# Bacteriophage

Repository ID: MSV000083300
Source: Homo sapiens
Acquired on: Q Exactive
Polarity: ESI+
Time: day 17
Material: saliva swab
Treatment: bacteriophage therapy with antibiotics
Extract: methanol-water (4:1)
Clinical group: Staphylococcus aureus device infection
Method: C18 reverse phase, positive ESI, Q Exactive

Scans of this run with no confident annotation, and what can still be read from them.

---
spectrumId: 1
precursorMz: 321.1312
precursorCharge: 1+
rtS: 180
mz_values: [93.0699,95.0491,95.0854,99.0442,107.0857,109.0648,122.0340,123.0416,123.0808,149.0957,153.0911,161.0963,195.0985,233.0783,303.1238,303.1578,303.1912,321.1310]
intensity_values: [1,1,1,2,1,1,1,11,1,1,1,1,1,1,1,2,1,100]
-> Main product ions: 123.0416 C5H8NaO2+, 99.0442 C5H7O2+. Best ion formula, uncertain: C15H22NaO6+. Estimated probability 0.61.

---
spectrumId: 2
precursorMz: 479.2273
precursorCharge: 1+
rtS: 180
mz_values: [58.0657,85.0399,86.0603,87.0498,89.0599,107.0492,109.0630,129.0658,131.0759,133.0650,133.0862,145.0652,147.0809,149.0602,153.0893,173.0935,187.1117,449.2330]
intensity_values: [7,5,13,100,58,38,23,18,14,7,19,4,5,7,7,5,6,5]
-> Best ion formula, uncertain: C25H35O9+. A better scan would help confirm this.

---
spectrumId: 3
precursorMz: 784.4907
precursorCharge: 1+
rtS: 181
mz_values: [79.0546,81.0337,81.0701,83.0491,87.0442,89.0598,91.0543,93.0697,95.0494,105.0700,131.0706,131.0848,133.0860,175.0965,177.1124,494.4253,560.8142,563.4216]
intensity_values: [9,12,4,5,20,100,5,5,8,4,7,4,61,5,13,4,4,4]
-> Likely HO-PEG17-OH, OCCOCCOCCOCCOCCOCCOCCOCCOCCOCCOCCOCCOCCOCCOCCOCCOCCO (C34H70O18, [M+NH4]+). A better scan would help confirm this. Estimated probability 0.79.
Structure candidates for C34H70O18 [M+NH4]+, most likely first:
HO-PEG17-OH, OCCOCCOCCOCCOCCOCCOCCOCCOCCOCCOCCOCCOCCOCCOCCOCCOCCO (79%)
other (21%)

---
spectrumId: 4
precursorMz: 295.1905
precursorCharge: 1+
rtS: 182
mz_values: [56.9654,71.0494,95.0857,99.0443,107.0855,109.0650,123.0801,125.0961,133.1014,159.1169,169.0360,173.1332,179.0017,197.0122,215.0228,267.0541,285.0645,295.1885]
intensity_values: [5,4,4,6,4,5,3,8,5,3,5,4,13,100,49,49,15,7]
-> Ion C17H27O4+, likely [M+H]+ of C17H26O4; structure open. Some main peaks are unassigned, so the spectrum may be mixed.

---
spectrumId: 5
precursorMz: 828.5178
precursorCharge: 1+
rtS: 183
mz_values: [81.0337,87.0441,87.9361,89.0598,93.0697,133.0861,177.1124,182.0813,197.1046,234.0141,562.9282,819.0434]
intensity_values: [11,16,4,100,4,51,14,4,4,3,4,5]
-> Fragment formulas: 177.1124 C8H17O4+, 133.0861 C6H13O3+, 89.0598 C4H9O2+, 87.0441 C4H7O2+. Tentatively OCCOCCOCCOCCOCCOCCOCCOCCOCCOCCOCCOCCOCCOCCOCCOCCOCCOCCO (C36H74O19, [M+NH4]+). Estimated probability 0.68.
Structure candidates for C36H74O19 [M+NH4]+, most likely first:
OCCOCCOCCOCCOCCOCCOCCOCCOCCOCCOCCOCCOCCOCCOCCOCCOCCOCCO (68%)
other (32%)

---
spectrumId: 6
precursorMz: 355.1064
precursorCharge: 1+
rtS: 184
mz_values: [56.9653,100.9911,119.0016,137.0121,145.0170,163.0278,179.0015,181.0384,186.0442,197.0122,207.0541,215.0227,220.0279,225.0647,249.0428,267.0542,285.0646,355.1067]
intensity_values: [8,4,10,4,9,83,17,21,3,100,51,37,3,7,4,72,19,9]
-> Likely metal adduct ion. Estimated probability 0.88.

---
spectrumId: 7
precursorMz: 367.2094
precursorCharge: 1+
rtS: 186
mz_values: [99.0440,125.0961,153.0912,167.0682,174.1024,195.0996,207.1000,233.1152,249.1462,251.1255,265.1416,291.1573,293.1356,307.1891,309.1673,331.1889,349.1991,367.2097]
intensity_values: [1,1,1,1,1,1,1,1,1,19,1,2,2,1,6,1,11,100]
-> Losses from the precursor: H2O to 349.1991. Main product ions: 349.1991 C18H30NaO5+, 309.1673 C15H26NaO5+, 293.1356 C14H22NaO5+, 291.1573 C15H24NaO4+, 251.1255 C12H20NaO4+, 195.0996 C9H16NaO3+. Ion C18H32NaO6+, likely [M+Na]+ of C18H32O6; structure open. Estimated probability 0.87.

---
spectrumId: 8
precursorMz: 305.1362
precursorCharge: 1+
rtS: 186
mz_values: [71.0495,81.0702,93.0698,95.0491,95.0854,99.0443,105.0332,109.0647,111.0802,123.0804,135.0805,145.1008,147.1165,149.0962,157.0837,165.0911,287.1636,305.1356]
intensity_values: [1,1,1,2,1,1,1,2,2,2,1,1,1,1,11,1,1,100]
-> Assigned ions: 157.0837 C6H14NaO3+, 123.0804 C8H11O+, 111.0802 C7H11O+, 109.0647 C7H9O+. Ion C15H22NaO5+, likely [M+Na]+ of C15H22O5; structure open. Estimated probability 0.75.

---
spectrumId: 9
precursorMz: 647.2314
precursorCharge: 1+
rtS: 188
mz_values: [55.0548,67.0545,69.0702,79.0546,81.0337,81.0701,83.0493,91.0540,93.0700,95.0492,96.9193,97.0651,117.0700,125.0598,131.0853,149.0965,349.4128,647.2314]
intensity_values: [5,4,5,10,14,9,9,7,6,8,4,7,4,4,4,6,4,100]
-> Best ion formula, uncertain: C30H40NaO14+. A better scan would help confirm this. Estimated probability 0.74.
Structure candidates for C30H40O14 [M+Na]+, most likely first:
COC(=O)C1=CC(OC(=O)C(C)O)CC2C3(C)CC(c4ccoc4)OC(=O)C3CC(OC3OC(CO)C(O)C(O)C3O)C12C (13%)
other (87%)

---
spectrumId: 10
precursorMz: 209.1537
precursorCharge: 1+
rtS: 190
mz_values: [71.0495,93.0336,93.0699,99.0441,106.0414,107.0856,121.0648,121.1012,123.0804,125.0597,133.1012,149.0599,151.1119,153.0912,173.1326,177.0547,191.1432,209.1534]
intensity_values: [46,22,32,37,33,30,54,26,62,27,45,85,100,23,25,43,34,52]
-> Losses from the precursor: H2O to 191.1432, 2 H2O to 173.1326, C4H8 to 153.0912. Ion C13H21O2+, likely [M+H]+ of C13H20O2; structure open. Estimated probability 0.77.
Structure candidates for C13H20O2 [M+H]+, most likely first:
CC(=O)C=CC12OC1(C)CCCC2(C)C (15%)
3,5,5-trimethyl-4-(3-oxobutyl)cyclohex-2-en-1-one, CC(=O)CCC1C(C)=CC(=O)CC1(C)C (9%)
other (76%)

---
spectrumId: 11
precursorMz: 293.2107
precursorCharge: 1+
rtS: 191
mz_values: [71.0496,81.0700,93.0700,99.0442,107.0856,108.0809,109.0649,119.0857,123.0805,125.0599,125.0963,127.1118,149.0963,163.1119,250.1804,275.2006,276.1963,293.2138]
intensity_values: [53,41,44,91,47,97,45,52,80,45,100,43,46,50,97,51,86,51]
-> Losses from the precursor: H2O to 275.2006. Main product ions: 125.0963 C8H13O+, 123.0805 C8H11O+, 99.0442 C5H7O2+. Ion C18H29O3+, likely [M+H]+ of C18H28O3; structure open. Estimated probability 0.81.

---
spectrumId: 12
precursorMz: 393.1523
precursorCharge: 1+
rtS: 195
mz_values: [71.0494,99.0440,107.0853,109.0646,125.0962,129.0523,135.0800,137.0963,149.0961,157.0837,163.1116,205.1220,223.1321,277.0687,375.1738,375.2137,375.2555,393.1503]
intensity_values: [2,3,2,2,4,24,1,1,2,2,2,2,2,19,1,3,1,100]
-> Ion C18H26NaO8+, likely [M+Na]+ of C18H26O8; structure open. Estimated probability 0.79.

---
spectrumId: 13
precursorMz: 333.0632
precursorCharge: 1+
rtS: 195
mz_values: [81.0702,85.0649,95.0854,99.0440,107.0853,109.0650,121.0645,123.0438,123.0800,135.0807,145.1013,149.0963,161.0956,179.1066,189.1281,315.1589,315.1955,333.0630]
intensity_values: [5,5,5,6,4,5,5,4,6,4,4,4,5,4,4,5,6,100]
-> Likely Sulfadimethoxine, COc1cc(NS(=O)(=O)c2ccc(N)cc2)nc(OC)n1 (C12H14N4O4S, [M+Na]+). This ion alone may not settle the call. Estimated probability 0.74.

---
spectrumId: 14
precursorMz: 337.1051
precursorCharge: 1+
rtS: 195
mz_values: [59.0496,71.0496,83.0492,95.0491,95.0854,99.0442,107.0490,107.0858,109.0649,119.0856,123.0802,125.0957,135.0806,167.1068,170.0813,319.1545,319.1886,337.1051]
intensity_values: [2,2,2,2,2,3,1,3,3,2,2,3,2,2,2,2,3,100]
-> Best ion formula, uncertain: C18H18NaO5+. This spectrum alone may not be enough to confirm it. Estimated probability 0.54.

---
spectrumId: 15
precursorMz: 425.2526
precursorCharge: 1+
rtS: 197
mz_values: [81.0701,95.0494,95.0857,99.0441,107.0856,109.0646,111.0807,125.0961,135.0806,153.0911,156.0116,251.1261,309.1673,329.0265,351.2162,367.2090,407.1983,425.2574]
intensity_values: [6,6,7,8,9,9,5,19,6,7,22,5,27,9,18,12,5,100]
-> Low-mass fragments fit 125.0961 C8H13O+, 109.0646 C7H9O+, 107.0856 C8H11+. No confident formula. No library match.

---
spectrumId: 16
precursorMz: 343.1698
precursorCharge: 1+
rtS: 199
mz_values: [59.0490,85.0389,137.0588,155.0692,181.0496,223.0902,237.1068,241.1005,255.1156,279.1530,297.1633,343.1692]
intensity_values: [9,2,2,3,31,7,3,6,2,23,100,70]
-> Losses from the precursor: CH2O2 to 297.1633, CH2O2 + H2O to 279.1530. Fragment formulas: 297.1633 C15H25N2O2S+, 279.1530 C15H23N2OS+, 241.1005 C11H17N2O2S+, 223.0902 C11H15N2OS+, 181.0496 C9H9O4+, 59.0490 C3H7O+. Best ion formula, uncertain: C16H27N2O4S+. Estimated probability 0.73.

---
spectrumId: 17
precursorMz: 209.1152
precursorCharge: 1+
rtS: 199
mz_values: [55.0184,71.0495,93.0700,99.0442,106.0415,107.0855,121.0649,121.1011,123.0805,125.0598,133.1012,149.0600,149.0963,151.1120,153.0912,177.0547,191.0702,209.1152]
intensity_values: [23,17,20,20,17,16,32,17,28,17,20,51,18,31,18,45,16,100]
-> Best ion formula, uncertain: C10H18NaO3+. This spectrum alone may not be enough to confirm it. Estimated probability 0.73.

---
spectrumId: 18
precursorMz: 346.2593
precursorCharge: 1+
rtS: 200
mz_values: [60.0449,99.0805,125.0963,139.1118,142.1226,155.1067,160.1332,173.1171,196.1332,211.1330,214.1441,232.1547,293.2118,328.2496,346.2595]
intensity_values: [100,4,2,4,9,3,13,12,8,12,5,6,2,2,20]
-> Best ion formula, uncertain: C18H36NO5+. A better scan would help confirm this. Estimated probability 0.83.

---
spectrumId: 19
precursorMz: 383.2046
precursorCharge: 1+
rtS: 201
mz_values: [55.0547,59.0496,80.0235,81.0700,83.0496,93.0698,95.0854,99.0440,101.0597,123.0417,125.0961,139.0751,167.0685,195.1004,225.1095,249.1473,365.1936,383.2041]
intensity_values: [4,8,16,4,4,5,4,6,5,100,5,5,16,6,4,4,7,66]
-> Best ion formula, uncertain: C18H32NaO7+. A better scan would help confirm this. Estimated probability 0.63.
Structure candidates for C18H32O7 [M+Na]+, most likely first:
Tributyl citrate, CCCCOC(=O)CC(O)(CC(=O)OCCCC)C(=O)OCCCC (18%)
other (82%)

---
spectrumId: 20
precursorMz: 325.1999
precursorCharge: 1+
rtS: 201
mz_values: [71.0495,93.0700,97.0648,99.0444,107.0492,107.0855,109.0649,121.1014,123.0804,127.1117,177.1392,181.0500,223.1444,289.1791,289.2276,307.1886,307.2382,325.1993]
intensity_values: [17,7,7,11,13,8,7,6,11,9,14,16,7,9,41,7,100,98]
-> Low-mass fragments fit 123.0804 C8H11O+, 107.0492 C7H7O+, 71.0495 C4H7O+. No confident formula. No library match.

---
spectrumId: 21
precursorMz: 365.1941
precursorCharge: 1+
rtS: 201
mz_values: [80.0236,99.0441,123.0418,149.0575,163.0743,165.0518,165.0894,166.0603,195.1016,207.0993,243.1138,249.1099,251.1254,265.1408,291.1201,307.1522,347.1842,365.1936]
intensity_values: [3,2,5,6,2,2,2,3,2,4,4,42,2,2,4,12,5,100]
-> Losses from the precursor: H2O to 347.1842. Ion C18H30NaO6+, likely [M+Na]+ of C18H30O6; structure open. A better scan would help confirm this. Estimated probability 0.72.

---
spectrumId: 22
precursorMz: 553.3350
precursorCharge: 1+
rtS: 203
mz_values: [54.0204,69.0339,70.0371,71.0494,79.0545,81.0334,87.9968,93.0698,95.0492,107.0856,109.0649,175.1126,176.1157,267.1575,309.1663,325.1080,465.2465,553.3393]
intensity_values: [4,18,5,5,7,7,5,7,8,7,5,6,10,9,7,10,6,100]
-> Low-mass fragments fit 107.0856 C8H11+, 95.0492 C6H7O+, 69.0339 C4H5O+. No confident formula. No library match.

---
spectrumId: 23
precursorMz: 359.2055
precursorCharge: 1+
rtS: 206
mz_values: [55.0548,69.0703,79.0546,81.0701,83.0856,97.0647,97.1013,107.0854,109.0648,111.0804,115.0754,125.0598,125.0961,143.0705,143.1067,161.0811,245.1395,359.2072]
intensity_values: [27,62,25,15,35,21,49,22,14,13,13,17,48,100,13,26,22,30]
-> Ion C18H31O7+, likely [M+H]+ of C18H30O7; structure open. A better scan would help confirm this. Estimated probability 0.77.
Structure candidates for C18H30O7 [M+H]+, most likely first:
9-[(8-carboxyoctanoyl)oxy]-9-oxononanoic acid, O=C(O)CCCCCCCC(=O)OC(=O)CCCCCCCC(=O)O (11%)
other (89%)

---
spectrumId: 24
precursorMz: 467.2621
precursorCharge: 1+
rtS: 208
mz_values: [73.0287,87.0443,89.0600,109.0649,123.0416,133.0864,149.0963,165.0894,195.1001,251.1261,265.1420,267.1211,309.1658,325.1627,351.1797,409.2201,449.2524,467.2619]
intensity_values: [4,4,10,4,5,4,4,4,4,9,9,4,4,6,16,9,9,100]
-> Losses from the precursor: H2O to 449.2524. Assigned ions: 449.2524 C23H38NaO7+, 409.2201 C20H34NaO7+, 325.1627 C15H26NaO6+, 265.1420 C13H22NaO4+, 251.1261 C12H20NaO4+, 89.0600 C4H9O2+. Ion C23H40NaO8+, likely [M+Na]+ of C23H40O8; structure open. Estimated probability 0.77.

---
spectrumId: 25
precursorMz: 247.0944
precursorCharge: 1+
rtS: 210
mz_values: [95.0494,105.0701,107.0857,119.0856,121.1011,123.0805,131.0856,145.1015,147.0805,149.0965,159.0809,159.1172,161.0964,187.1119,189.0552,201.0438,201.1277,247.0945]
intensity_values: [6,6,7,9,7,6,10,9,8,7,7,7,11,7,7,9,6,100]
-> Best ion formula, uncertain: C12H16NaO4+. This spectrum alone may not be enough to confirm it. Estimated probability 0.64.
